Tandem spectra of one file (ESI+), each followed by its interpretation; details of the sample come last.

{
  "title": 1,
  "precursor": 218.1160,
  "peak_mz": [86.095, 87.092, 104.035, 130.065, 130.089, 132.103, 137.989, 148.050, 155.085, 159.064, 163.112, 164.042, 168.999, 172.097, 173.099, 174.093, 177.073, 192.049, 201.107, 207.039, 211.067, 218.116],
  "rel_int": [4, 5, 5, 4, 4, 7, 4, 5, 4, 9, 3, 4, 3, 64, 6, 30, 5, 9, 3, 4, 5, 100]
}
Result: Best ion formula, uncertain: C13H16NO2+. A better scan would help confirm this. tR 1.8 min.

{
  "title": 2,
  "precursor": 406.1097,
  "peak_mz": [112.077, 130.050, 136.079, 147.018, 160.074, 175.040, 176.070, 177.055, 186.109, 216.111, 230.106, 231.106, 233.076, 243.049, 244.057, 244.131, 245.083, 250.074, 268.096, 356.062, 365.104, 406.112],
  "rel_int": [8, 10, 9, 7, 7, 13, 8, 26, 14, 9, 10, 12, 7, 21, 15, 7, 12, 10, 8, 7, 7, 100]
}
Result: Best ion formula, uncertain: C17H21NNaO9+. This ion alone may not settle the call. tR 1.8 min.
Assigned peaks: 406.112 precursor | 244.057 C11H11NNaO4+ | 243.049 C10H11O7+ | 233.076 C11H14NaO4+ | 177.055 C10H9O3+ | 176.070 C10H10NO2+ | 175.040 C10H7O3+ | 130.050 C5H8NO3+

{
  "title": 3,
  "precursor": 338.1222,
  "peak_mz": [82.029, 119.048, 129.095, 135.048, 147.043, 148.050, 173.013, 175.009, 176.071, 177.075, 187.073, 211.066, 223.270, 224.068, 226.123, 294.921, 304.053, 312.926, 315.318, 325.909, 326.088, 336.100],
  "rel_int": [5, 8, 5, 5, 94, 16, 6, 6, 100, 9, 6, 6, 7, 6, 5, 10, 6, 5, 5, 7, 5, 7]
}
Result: Ion C16H20NO7+, likely [M+H]+ of C16H19NO7; structure open. A better scan would help confirm this. tR 1.8 min.
Possible structures for C16H19NO7 [M+H]+ (probability): Cn1c(=O)cc(OC2OC(CO)C(O)C(O)C2O)c2ccccc21 (in silico) (11%) | other (89%)
Assigned peaks: 226.123 C15H16NO+ | 176.071 C10H10NO2+ | 147.043 C9H7O2+ | 119.048 C8H7O+ | 82.029 C4H4NO+

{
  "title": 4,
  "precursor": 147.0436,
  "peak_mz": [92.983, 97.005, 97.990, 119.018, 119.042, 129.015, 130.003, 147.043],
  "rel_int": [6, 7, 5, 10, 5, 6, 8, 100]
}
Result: Best ion formula, uncertain: C9H7O2+. A better scan would help confirm this. tR 1.9 min.

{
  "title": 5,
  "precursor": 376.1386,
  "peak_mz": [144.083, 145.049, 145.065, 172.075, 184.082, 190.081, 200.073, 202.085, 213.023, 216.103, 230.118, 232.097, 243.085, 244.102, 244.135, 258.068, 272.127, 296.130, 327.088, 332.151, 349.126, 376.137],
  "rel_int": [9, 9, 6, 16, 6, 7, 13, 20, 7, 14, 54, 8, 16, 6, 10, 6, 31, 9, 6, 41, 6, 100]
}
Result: Mass differences fit HCN to 349.126. Formula: undetermined. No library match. tR 1.9 min.

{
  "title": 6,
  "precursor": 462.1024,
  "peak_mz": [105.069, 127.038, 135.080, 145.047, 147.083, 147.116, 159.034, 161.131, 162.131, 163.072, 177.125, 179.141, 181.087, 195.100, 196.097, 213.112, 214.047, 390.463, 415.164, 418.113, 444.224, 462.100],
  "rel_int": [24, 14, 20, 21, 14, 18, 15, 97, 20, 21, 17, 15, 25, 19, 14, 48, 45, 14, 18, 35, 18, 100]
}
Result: Ion C19H21NNaO11+, likely [M+Na]+ of C19H21NO11; structure open. This ion alone may not settle the call. tR 1.9 min.
Assigned peaks: 462.100 precursor | 418.113 C18H21NNaO9+ (loss of CO2) | 214.047 C10H9NNaO3+ | 213.112 C11H17O4+ | 196.097 C10H14NO3+ | 195.100 C11H15O3+ | 163.072 C8H12NaO2+ | 161.131 C12H17+ | 147.116 C11H15+ | 145.047 C4H10NaO4+ | 135.080 C9H11O+ | 127.038 C6H7O3+ | 105.069 C8H9+

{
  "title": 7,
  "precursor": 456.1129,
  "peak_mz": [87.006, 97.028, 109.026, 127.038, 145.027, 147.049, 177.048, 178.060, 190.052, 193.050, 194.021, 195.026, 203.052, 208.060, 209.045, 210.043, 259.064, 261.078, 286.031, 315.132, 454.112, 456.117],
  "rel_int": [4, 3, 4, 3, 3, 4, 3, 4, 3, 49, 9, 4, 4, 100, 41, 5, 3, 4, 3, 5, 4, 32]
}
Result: Best ion formula, uncertain: C19H22NO12+. tR 2.0 min.
Assigned peaks: 456.117 precursor | 209.045 C10H9O5+ | 208.060 C10H10NO4+ | 193.050 C10H9O4+ | 87.006 C3H3O3+

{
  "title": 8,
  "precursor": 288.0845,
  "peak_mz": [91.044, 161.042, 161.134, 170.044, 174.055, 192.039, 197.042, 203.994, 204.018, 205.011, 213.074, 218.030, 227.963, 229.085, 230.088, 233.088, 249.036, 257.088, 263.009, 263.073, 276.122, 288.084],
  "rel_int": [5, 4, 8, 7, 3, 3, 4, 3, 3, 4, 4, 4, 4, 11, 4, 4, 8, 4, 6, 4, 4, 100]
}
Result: Composition C13H15NNaO5+; not identified further. This ion alone may not settle the call. tR 2.0 min.

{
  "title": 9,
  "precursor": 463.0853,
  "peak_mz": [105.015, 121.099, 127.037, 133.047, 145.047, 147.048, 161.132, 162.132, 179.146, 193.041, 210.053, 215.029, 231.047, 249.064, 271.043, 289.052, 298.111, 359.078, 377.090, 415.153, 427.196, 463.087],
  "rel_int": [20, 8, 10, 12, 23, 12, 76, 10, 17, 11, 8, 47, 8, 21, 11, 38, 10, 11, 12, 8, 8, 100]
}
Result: By mass alone: 161.132 C12H17+. Formula: undetermined. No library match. tR 2.0 min.

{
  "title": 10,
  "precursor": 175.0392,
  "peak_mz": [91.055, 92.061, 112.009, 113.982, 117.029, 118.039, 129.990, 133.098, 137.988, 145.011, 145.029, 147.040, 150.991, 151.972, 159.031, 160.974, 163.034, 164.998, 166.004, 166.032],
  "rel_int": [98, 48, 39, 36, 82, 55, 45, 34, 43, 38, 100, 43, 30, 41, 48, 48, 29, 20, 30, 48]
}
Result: Ion C10H7O3+, likely [M+H]+ of C10H6O3; structure open. Some main peaks are unassigned, so the spectrum may be mixed. tR 2.0 min.

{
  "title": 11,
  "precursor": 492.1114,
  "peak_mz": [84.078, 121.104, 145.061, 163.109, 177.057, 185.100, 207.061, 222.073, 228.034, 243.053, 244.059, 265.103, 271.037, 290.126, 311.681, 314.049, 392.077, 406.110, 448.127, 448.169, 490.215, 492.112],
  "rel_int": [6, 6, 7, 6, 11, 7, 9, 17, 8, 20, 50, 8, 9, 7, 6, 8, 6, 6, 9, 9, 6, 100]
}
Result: Best ion formula, uncertain: C20H23NNaO12+. tR 2.1 min.
Assigned peaks: 492.112 precursor | 406.110 C17H21NNaO9+ (loss of C3H2O3) | 392.077 C12H19NNaO12+ | 265.103 C12H18NaO5+ | 228.034 C5H10NO9+ | 207.061 C9H12NaO4+ | 163.109 C9H16NaO+ | 145.061 C8H10NaO+

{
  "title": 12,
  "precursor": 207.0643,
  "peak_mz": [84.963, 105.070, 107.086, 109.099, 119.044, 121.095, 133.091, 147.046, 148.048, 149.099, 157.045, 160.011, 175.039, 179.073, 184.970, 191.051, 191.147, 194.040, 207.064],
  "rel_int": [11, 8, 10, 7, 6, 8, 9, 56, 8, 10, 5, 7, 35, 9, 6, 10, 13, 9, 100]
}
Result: Composition C11H11O4+; not identified further. tR 2.1 min.

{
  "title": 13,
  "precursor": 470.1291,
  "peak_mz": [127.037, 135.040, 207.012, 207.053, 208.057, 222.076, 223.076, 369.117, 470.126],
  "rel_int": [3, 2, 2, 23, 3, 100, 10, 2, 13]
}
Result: Best ion formula, uncertain: C20H24NO12+. tR 2.1 min.
Assigned peaks: 470.126 precursor | 223.076 C15H11O2+ | 222.076 C11H12NO4+

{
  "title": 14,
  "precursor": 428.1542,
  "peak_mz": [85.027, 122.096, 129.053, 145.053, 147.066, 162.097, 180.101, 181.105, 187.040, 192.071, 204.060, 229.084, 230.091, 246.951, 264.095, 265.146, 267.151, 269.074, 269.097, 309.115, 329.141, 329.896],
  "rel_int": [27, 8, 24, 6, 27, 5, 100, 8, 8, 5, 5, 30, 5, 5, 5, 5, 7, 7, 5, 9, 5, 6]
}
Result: Best ion formula, uncertain: C19H26NO10+. A better scan would help confirm this. tR 2.2 min.
Assigned peaks: 309.115 C12H21O9+ | 229.084 C14H13O3+ | 187.040 C11H7O3+ | 180.101 C10H14NO2+ | 147.066 C6H11O4+ | 129.053 C6H9O3+ | 122.096 C8H12N+ | 85.027 C4H5O2+

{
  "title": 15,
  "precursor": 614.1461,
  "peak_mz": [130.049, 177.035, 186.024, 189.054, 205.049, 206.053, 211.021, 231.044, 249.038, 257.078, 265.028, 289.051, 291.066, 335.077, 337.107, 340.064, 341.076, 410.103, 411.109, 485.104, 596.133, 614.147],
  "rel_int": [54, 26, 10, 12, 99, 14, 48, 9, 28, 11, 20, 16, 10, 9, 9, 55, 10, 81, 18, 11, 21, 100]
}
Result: Best ion formula, uncertain: C25H32N3O11S2+. tR 2.2 min.
Assigned peaks: 614.147 precursor | 596.133 C25H30N3O10S2+ (loss of H2O) | 485.104 C20H25N2O8S2+ | 205.049 C11H9O4+ | 189.054 C11H9O3+ | 177.035 C10H9OS+ | 130.049 C5H8NO3+

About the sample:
Sample origin: Citrus sinensis
MS platform: maXis 4G
Study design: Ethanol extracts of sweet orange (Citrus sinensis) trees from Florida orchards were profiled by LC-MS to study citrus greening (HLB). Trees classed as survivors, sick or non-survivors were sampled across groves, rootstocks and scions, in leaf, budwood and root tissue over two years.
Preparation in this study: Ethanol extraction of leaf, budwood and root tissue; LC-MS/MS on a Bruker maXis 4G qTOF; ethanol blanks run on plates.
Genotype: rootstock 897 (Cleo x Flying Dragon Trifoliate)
Health: Sick
Setting: orchard grove
Extract: ethanol
Disease rating: 4
Strain: Ruby Red scion
Material: Roots
Project: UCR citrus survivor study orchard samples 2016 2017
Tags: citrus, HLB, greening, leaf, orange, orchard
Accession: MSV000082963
